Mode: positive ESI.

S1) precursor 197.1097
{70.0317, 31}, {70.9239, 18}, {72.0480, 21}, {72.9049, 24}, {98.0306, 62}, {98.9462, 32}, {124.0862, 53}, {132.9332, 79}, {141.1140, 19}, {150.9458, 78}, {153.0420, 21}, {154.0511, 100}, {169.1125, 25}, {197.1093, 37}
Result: Likely inorganic or metal-containing ion. This scan alone may not settle the call. (p = 0.78). Eluted at 578 s.

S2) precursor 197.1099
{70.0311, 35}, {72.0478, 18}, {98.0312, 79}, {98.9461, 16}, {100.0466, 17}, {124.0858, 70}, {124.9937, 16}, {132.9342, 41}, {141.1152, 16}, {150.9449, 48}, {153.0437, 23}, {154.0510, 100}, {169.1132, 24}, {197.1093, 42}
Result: Likely inorganic or metal-containing ion. This scan alone may not settle the call. (p = 0.78). Eluted at 582 s.

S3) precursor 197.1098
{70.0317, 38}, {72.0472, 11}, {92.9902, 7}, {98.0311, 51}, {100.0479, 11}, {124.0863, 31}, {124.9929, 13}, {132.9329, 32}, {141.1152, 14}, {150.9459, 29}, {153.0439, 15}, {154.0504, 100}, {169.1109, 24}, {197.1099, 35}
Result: Likely inorganic or metal-containing ion. This scan alone may not settle the call. (p = 0.78). Eluted at 584 s.

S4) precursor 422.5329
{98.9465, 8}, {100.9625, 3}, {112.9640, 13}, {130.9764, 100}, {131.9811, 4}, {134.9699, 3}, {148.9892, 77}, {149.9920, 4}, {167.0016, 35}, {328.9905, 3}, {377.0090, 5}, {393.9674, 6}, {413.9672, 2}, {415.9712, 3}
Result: Likely inorganic or metal-containing ion. (p = 0.80). Eluted at 577 s.

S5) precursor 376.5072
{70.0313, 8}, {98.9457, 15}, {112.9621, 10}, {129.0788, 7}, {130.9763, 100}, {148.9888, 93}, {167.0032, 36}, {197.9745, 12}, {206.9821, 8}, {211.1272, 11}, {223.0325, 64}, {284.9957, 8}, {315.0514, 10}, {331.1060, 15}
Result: Likely inorganic or metal-containing ion. This scan alone may not settle the call. (p = 0.78). Eluted at 575 s.

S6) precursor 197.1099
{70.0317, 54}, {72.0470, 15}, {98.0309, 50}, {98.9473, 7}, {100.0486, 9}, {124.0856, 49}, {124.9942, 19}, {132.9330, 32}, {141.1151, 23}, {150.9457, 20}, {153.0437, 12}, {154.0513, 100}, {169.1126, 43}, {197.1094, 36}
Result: Likely inorganic or metal-containing ion. This scan alone may not settle the call. (p = 0.75). Eluted at 585 s.

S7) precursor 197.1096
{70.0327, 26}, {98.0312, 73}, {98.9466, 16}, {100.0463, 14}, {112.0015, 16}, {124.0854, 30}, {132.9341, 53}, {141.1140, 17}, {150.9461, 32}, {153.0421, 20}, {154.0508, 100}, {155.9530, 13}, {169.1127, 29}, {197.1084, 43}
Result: Likely inorganic or metal-containing ion. This scan alone may not settle the call. (p = 0.78). Eluted at 581 s.

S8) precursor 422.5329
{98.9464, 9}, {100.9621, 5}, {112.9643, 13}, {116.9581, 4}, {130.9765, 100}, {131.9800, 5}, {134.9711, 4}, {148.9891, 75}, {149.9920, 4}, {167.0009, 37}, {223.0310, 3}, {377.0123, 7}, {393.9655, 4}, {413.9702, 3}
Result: Likely inorganic or metal-containing ion. (p = 0.80). Eluted at 578 s.

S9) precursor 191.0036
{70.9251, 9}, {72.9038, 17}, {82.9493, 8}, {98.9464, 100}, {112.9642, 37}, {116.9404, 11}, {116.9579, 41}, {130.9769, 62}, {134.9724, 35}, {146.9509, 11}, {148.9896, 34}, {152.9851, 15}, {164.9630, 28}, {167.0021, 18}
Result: Likely inorganic or metal-containing ion. (p = 0.80). Eluted at 577 s.

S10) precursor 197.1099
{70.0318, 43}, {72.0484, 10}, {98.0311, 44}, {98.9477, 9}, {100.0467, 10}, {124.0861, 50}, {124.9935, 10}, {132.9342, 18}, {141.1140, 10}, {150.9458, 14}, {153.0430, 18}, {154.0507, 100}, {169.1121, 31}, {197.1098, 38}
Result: Likely inorganic or metal-containing ion. This scan alone may not settle the call. (p = 0.76). Eluted at 590 s.

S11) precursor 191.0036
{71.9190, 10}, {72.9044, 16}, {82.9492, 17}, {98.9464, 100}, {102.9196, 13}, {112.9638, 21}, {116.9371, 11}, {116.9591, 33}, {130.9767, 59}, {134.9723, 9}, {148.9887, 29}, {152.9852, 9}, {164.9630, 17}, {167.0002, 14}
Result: Likely inorganic or metal-containing ion. (p = 0.80). Eluted at 576 s.

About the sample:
Study organism: Skin microbe isolates
Mass spectrometer: impact HD
Preparation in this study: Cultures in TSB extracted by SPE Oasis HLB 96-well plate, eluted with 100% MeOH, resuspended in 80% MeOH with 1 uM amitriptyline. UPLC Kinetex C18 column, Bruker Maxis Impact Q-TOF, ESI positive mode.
Material: culture extract of skin isolate
Setting: human skin isolate
Medium: TSB
Extract: SPE HLB, 100% MeOH elution
Study: Human Skin Microbiome Isolates
